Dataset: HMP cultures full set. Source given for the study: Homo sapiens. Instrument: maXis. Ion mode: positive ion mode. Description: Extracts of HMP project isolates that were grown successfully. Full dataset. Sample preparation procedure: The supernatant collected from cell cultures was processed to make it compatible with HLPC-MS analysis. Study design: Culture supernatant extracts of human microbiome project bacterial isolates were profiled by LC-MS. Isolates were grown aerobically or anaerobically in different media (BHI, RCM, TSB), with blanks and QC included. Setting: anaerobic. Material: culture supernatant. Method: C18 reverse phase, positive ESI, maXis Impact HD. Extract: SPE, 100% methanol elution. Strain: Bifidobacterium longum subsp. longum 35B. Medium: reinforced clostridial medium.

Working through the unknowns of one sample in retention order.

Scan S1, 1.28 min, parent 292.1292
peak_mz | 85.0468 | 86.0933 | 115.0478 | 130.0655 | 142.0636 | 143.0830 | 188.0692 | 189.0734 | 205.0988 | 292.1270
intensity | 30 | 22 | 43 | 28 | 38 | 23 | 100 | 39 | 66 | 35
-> Ion C14H18N3O4+, likely [M+H]+ of C14H17N3O4; structure open.

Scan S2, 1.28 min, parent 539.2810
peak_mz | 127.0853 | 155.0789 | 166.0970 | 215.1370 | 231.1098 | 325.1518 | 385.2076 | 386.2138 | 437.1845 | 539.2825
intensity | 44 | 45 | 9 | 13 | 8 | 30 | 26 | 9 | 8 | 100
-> Ion C24H39N6O8+, likely [M+H]+ of C24H38N6O8; structure open. Likely class: Polypeptides. A better scan would help confirm this. (p = 0.90).
Fragment ions: 539.2825: C24H39N6O8+ (precursor); 325.1518: C16H23NO6+•; 215.1370: C10H19N2O3+; 166.0970: C8H12N3O+; 155.0789: C5H9N5O+•; 127.0853: C6H11N2O+
Candidates for C24H38N6O8 [M+H]+, with the chance of each: 0.17 CC(C)C(NC(=O)C1CCCN1C(=O)CNC(=O)C1CC(O)CN1C(=O)C1CCCN1C(=O)CN)C(=O)O (in silico); 0.83 other

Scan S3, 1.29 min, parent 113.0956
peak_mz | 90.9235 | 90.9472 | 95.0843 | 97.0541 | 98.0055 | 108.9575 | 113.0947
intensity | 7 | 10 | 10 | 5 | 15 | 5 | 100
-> Tentative composition C7H13O+. A better scan would help confirm this.

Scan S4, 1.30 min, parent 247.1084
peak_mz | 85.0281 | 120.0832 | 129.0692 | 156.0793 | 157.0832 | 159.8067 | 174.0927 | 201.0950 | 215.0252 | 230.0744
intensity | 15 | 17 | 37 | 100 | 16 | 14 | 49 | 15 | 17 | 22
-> Ion C13H15N2O3+, likely [M+H]+ of C13H14N2O3; structure open.

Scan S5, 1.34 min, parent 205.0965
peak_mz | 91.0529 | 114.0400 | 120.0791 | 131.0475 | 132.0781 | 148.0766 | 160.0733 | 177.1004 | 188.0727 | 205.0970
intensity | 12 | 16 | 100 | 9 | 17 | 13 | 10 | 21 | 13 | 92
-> Ion C11H13N2O2+, likely [M+H]+ of C11H12N2O2; structure open. A better scan would help confirm this. (p = 0.92).
Fragment ions: 205.0970: C11H13N2O2+ (precursor); 177.1004: C10H13N2O+ (loss of CO); 131.0475: C9H7O+ (loss of C2H6N2O); 120.0791: C8H10N+ (loss of C3H3NO2); 91.0529: C7H7+
Candidates for C11H12N2O2 [M+H]+, with the chance of each: 0.38 O=C1CNC(=O)C(Cc2ccccc2)N1; 0.03 5-benzyl-1,3-diazinane-4,6-dione, O=C1NCNC(=O)C1Cc1ccccc1; 0.59 other

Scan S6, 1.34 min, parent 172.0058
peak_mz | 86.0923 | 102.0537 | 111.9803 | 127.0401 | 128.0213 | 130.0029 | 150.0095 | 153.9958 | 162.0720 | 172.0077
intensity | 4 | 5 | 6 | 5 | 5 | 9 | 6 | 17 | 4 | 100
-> Losses from the precursor: H2O to 153.9958. Formula: undetermined. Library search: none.

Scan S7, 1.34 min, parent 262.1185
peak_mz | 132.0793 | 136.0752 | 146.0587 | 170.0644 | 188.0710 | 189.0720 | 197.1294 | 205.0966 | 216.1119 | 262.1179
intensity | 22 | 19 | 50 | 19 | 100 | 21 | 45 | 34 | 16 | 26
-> [M+H]+ of C13H15N3O3; a weak lead is Glycyl-tryptophan, NCC(=O)NC(Cc1c[nH]c2ccccc12)C(=O)O or something close to it. Likely class: Carboxylic acids and derivatives. (p = 0.61).
Fragment ions: 262.1179: C13H16N3O3+ (precursor); 216.1119: C12H14N3O+ (loss of CH2O2); 205.0966: C11H13N2O2+ (loss of C2H3NO); 188.0710: C11H10NO2+ (loss of C2H6N2O); 146.0587: C9H8NO+; 136.0752: C8H10NO+; 132.0793: C9H10N+
Candidates for C13H15N3O3 [M+H]+, with the chance of each: 0.61 Glycyl-tryptophan, NCC(=O)NC(Cc1c[nH]c2ccccc12)C(=O)O; 0.39 other

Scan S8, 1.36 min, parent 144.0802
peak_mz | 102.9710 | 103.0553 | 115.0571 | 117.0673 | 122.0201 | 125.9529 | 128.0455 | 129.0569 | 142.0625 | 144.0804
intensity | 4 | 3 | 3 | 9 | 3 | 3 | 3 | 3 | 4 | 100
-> Ion formula C10H10N+; adduct and structure open.

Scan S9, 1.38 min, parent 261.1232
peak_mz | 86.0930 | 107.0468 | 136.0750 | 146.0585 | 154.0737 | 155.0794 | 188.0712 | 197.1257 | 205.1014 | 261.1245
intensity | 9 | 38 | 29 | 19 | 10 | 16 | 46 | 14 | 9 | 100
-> Formula: undetermined. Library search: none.

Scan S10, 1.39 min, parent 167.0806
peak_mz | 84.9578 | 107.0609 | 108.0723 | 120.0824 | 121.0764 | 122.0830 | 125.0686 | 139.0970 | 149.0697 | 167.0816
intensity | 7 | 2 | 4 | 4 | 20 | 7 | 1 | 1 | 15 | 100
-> Ion C8H11N2O2+, likely [M+H]+ of C8H10N2O2; structure open. A better scan would help confirm this. (p = 0.78).
Fragment ions: 167.0816: C8H11N2O2+ (precursor); 149.0697: C8H9N2O+ (loss of H2O); 122.0830: C7H10N2+•; 121.0764: C7H9N2+ (loss of CH2O2); 107.0609: C6H7N2+ (loss of C2H4O2)

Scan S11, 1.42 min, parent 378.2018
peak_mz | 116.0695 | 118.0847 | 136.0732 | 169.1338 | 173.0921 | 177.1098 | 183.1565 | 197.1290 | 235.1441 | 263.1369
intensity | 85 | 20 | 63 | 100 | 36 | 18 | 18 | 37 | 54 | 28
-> Ion C19H28N3O5+, likely [M+H]+ of C19H27N3O5; structure open. Likely class: Carboxylic acids and derivatives. (p = 0.82).
Fragment ions: 263.1369: C14H19N2O3+; 235.1441: C13H19N2O2+; 197.1290: C10H17N2O2+; 173.0921: C7H13N2O3+; 169.1338: C9H17N2O+; 118.0847: C5H12NO2+; 116.0695: C5H10NO2+
Candidates for C19H27N3O5 [M+H]+, with the chance of each: 0.20 Tyr-Val-Pro, CC(C)C(NC(=O)C(N)Cc1ccc(O)cc1)C(=O)N1CCCC1C(=O)O; 0.19 Val-Tyr-Pro, CC(C)C(N)C(=O)NC(Cc1ccc(O)cc1)C(=O)N1CCCC1C(=O)O; 0.61 other

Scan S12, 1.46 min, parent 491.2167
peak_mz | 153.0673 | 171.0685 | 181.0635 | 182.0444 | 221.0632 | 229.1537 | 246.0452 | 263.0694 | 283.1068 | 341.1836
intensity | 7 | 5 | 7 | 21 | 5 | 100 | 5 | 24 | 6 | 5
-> Tentative composition C20H35N4O8S+. A better scan would help confirm this. (p = 0.71).
Fragment ions: 341.1836: C12H29N4O5S+; 283.1068: C8H19N4O5S+; 229.1537: C11H21N2O3+; 182.0444: C8H8NO4+; 171.0685: C6H11N4S+; 153.0673: C4H13N2O2S+

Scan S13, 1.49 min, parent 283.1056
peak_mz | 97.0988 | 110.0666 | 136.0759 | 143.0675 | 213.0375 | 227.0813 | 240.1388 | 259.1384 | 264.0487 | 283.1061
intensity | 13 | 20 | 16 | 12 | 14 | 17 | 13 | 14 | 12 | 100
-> Ion formula C14H16N2NaO3+; adduct and structure open. This ion alone may not settle the call.

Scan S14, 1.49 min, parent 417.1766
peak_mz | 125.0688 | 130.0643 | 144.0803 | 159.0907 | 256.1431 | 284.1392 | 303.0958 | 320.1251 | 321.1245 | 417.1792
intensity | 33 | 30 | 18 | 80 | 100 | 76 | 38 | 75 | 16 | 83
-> Low-mass fragments fit 159.0907 C10H11N2+, 144.0803 C10H10N+, 130.0643 C9H8N+. Possible markers: 159.0907 (tryptophan immonium), 130.0643 (indole methylene). Formula: undetermined. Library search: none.

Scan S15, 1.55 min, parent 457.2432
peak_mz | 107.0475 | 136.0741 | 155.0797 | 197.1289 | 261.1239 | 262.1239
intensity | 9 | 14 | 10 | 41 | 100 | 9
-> [M+H]+ of C24H32N4O5; a weak lead is Mabetailiamide, CC(C)C1NC(=O)C2CCCN2C(=O)C(Cc2ccc(O)cc2)NC(=O)C2CCCN2C1=O or something close to it. Likely class: Carboxylic acids and derivatives. (p = 0.58).
Fragment ions: 261.1239: C14H17N2O3+; 197.1289: C10H17N2O2+; 155.0797: C7H11N2O2+; 136.0741: C8H10NO+
Candidates for C24H32N4O5 [M+H]+, with the chance of each: 0.58 Mabetailiamide, CC(C)C1NC(=O)C2CCCN2C(=O)C(Cc2ccc(O)cc2)NC(=O)C2CCCN2C1=O; 0.42 other

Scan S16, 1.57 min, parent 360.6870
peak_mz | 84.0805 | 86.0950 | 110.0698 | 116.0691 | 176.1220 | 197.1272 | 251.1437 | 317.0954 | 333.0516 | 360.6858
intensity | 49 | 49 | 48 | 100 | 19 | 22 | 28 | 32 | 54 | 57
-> Low-mass fragments fit 116.0691 C5H10NO2+, 86.0950 C5H12N+, 84.0805 C5H10N+. Possible markers: 86.0950 (leucine or isoleucine immonium), 84.0805 (lysine or pipecolate immonium). Formula: undetermined. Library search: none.

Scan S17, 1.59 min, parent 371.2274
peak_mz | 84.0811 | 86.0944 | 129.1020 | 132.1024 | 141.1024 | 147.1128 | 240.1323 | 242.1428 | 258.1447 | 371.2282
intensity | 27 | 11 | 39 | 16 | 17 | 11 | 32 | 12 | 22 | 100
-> Tentative composition C17H31N4O5+. A better scan would help confirm this. (p = 0.82).
Fragment ions: 371.2282: C17H31N4O5+ (precursor); 258.1447: C11H20N3O4+; 240.1323: C11H18N3O3+; 147.1128: C6H15N2O2+; 141.1024: C7H13N2O+; 132.1024: C6H14NO2+; 129.1020: C6H13N2O+; 84.0811: C5H10N+

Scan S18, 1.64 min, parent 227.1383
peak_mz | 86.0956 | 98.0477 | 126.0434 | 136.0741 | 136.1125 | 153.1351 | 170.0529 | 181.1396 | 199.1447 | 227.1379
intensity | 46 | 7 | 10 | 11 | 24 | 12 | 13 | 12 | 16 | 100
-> Tentative composition C11H19N2O3+. Likely class: Carboxylic acids and derivatives. (p = 0.81).
Fragment ions: 227.1379: C11H19N2O3+ (precursor); 199.1447: C10H19N2O2+ (loss of CO); 136.1125: C9H14N+ (loss of C2H5NO3); 136.0741: C8H10NO+ (loss of C3H9NO2); 86.0956: C5H12N+

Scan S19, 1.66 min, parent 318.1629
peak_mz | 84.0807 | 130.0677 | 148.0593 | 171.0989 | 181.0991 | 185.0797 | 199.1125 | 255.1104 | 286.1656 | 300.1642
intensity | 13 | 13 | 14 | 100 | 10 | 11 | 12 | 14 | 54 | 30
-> Low-mass fragments fit 84.0807 C5H10N+. Formula: undetermined. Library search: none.

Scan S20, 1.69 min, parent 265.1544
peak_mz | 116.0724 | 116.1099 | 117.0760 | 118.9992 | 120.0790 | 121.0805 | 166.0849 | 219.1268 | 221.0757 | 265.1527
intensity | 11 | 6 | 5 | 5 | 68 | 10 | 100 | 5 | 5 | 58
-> Ion C14H21N2O3+, likely [M+H]+ of C14H20N2O3; structure open. Likely class: Carboxylic acids and derivatives. A better scan would help confirm this. (p = 0.86).
Fragment ions: 265.1527: C14H21N2O3+ (precursor); 166.0849: C9H12NO2+ (loss of C5H9NO); 120.0790: C8H10N+
Candidates for C14H20N2O3 [M+H]+, with the chance of each: 0.16 2-(5-aminopentanoylamino)-3-phenylpropanoic acid, NCCCCC(=O)NC(Cc1ccccc1)C(=O)O; 0.84 other

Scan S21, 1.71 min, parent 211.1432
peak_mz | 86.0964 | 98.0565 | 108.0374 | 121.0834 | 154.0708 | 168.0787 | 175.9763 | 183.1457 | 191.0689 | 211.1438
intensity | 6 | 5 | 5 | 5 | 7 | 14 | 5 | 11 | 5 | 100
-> Tentative composition C11H19N2O2+.

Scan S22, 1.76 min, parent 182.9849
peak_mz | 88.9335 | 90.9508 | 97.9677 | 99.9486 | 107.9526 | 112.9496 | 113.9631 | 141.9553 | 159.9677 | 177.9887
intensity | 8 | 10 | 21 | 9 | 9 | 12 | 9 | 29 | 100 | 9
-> Likely inorganic or metal-containing ion. A better scan would help confirm this. (p = 0.77)

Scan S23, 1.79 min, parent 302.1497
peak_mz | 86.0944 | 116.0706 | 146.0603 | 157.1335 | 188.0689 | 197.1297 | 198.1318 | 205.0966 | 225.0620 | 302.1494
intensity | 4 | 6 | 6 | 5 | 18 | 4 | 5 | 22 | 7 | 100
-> Ion C16H20N3O3+, likely [M+H]+ of C16H19N3O3; structure open. (p = 0.84).
Fragment ions: 302.1494: C16H20N3O3+ (precursor); 205.0966: C11H13N2O2+ (loss of C5H7NO); 188.0689: C11H10NO2+; 146.0603: C9H8NO+; 116.0706: C5H10NO2+
Candidates for C16H19N3O3 [M+H]+, with the chance of each: 0.38 prolyltryptophan, O=C(O)C(Cc1c[nH]c2ccccc12)NC(=O)C1CCCN1; 0.62 other

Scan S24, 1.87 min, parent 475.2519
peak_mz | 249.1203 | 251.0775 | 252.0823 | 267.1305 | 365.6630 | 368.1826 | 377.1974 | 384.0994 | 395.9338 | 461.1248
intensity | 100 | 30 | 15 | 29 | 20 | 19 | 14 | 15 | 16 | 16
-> Ion formula C22H36N4NaO6+; adduct and structure open. A better scan would help confirm this. (p = 0.92).
Fragment ions: 249.1203: C11H18N2NaO3+

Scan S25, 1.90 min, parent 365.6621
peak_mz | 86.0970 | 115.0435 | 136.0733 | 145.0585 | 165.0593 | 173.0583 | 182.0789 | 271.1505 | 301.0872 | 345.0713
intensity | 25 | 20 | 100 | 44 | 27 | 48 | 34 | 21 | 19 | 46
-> Low-mass fragments fit 86.0970 C5H12N+. Possible markers: 86.0970 (leucine or isoleucine immonium). Formula: undetermined. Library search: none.

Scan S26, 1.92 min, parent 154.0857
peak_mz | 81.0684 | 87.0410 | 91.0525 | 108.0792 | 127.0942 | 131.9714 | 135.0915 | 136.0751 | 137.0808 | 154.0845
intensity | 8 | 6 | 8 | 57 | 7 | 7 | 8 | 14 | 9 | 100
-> Ion C8H12NO2+, likely [M+H]+ of C8H11NO2; structure open. (p = 0.88).
Fragment ions: 154.0845: C8H12NO2+ (precursor); 136.0751: C8H10NO+ (loss of H2O); 108.0792: C7H10N+ (loss of CH2O2); 81.0684: C6H9+ (loss of C2H3NO2)

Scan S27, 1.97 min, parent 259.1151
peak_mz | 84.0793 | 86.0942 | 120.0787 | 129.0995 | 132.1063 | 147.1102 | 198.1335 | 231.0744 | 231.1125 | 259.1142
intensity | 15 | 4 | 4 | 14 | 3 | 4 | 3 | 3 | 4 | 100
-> Low-mass fragments fit 84.0793 C5H10N+. Possible markers: 84.0793 (lysine or pipecolate immonium). Formula: undetermined. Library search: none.

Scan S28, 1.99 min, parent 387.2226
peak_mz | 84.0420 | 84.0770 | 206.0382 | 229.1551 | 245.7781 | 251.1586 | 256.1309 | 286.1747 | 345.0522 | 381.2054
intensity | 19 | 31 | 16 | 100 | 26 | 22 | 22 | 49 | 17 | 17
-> Tentative composition C17H31N4O6+. A better scan would help confirm this. (p = 0.83).
Fragment ions: 286.1747: C13H24N3O4+; 256.1309: C16H18NO2+; 251.1586: C10H23N2O5+; 229.1551: C11H21N2O3+; 206.0382: C5H8N3O6+

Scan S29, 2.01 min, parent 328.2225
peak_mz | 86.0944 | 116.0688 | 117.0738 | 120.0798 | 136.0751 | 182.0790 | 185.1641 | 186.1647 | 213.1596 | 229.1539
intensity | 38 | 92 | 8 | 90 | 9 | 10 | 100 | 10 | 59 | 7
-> [M+H]+ of C16H29N3O4; a weak lead is Ile-Val-Pro, CCC(C)C(N)C(=O)NC(C(=O)N1CCCC1C(=O)O)C(C)C or something close to it. Likely class: Carboxylic acids and derivatives. (p = 0.52).
Fragment ions: 229.1539: C11H21N2O3+ (loss of C5H9NO); 213.1596: C11H21N2O2+; 185.1641: C10H21N2O+; 182.0790: C9H12NO3+; 136.0751: C8H10NO+; 120.0798: C8H10N+
Candidates for C16H29N3O4 [M+H]+, with the chance of each: 0.29 Val-Leu-Pro, CC(C)CC(NC(=O)C(N)C(C)C)C(=O)N1CCCC1C(=O)O; 0.14 Val-Ile-Pro, CCC(C)C(NC(=O)C(N)C(C)C)C(=O)N1CCCC1C(=O)O; 0.06 Ile-Val-Pro, CCC(C)C(N)C(=O)NC(C(=O)N1CCCC1C(=O)O)C(C)C; 0.05 Leu-Val-Pro, CC(C)CC(N)C(=O)NC(C(=O)N1CCCC1C(=O)O)C(C)C; 0.46 other

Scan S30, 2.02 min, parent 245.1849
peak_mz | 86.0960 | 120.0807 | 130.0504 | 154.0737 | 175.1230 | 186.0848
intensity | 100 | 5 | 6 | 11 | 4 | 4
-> Ion C12H25N2O3+, likely [M+H]+ of C12H24N2O3; structure open. Likely class: Carboxylic acids and derivatives. A better scan would help confirm this. (p = 0.82).
Fragment ions: 175.1230: C11H15N2+ (loss of CH10O3); 130.0504: C5H8NO3+; 120.0807: C8H10N+; 86.0960: C5H12N+
